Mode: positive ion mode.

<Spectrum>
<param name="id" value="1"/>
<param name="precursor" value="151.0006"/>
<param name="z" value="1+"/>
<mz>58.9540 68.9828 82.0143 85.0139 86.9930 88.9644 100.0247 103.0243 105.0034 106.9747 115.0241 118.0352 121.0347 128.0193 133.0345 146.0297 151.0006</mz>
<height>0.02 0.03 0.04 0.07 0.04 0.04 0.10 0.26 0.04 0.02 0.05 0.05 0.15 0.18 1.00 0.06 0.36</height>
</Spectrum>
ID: Probably not a sample metabolite as such: magnesium adduct ion, MgC3H8O3Cl+. (p = 0.66). Retention 0.8 min.

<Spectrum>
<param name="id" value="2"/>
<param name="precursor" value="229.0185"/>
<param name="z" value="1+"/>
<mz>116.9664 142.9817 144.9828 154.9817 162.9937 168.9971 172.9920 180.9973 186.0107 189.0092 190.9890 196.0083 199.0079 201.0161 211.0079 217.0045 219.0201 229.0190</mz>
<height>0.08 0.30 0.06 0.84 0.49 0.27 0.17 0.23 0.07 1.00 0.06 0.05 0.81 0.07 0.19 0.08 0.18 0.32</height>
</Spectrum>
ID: Losses from the precursor: H2O to 211.0079, CH2O to 199.0079, C2H4O2 to 168.9971. Retention 0.8 min.

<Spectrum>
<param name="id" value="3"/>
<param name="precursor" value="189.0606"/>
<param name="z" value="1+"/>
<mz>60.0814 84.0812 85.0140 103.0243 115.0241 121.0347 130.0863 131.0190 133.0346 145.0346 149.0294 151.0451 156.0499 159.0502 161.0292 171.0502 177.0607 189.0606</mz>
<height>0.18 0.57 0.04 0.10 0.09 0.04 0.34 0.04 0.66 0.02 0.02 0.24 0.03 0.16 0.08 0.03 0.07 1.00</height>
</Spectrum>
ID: Losses from the precursor: C2H4 to 161.0292, CH2O to 159.0502. Retention 0.8 min.

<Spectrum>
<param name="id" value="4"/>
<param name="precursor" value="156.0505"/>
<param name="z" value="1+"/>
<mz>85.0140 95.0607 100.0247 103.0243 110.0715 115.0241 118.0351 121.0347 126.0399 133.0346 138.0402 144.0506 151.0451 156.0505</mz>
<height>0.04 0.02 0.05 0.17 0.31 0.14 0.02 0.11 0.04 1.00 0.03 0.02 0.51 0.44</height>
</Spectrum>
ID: Probably not a sample metabolite as such: magnesium adduct ion, MgC5H10NO3+. (p = 0.52). Retention 0.8 min.

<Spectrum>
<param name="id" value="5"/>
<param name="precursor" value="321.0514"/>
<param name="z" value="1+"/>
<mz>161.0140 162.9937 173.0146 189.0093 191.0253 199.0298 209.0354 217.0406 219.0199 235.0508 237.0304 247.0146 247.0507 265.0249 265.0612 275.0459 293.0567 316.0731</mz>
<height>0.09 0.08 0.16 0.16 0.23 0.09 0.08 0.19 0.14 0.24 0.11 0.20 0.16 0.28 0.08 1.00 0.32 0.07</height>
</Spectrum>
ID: Losses from the precursor: CO to 293.0567, CH2O2 to 275.0459, C2H2O3 to 247.0507, C3H2O3 to 235.0508. Candidate ion formulas, none certain: C12H14N2NaO5S+ (97% of fragment height). Retention 0.8 min.

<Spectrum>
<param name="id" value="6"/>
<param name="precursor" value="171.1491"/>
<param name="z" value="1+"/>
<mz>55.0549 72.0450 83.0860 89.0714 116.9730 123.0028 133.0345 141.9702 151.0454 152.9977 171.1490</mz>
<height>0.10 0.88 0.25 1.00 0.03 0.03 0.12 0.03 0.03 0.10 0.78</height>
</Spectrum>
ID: C9H19N2O+; most likely C9H18N2O as [M+H]+. No structure assigned. (p = 0.89). Retention 0.8 min.
Structure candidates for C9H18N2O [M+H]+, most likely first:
  3-Cyclohexyl-1,1-dimethylurea, CN(C)C(=O)NC1CCCCC1: 0.28
  none of these: 0.72
Annotated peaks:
  55.0549: C4H7+
  72.0450: C3H6NO+ (loss of C6H13N)
  83.0860: C6H11+ (loss of C3H8N2O)
  89.0714: C3H9N2O+ (loss of C6H10)
  171.1490: precursor

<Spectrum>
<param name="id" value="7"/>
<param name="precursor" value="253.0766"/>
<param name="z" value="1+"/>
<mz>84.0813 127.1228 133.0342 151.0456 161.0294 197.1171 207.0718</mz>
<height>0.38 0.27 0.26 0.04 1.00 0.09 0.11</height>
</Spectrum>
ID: Losses from the precursor: CH2O2 to 207.0718. By mass alone: 84.0813 C5H10N+. Commonly read as 84.0813 (lysine or pipecolate immonium), though other structures fit. Retention 0.8 min.

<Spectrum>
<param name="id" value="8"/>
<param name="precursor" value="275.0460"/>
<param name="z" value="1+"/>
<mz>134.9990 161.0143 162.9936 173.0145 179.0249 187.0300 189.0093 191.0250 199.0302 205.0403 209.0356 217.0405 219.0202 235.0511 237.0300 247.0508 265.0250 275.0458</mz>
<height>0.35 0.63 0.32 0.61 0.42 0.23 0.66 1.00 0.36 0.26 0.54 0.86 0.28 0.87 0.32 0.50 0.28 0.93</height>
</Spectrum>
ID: Probably not a sample metabolite as such: calcium adduct ion, CaC12H13NO4+. (p = 0.85). Retention 0.8 min.

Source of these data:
Organism: Synechococcus elongatus
Acquired on: Q Exactive HF
Preparation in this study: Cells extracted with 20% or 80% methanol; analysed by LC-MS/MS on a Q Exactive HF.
Run details: extract: 20% methanol; genotype: cutA knockout; strain: PCC 7942
Dataset: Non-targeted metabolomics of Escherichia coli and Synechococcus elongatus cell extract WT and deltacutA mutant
Keywords: CutA, PII-like
Accession: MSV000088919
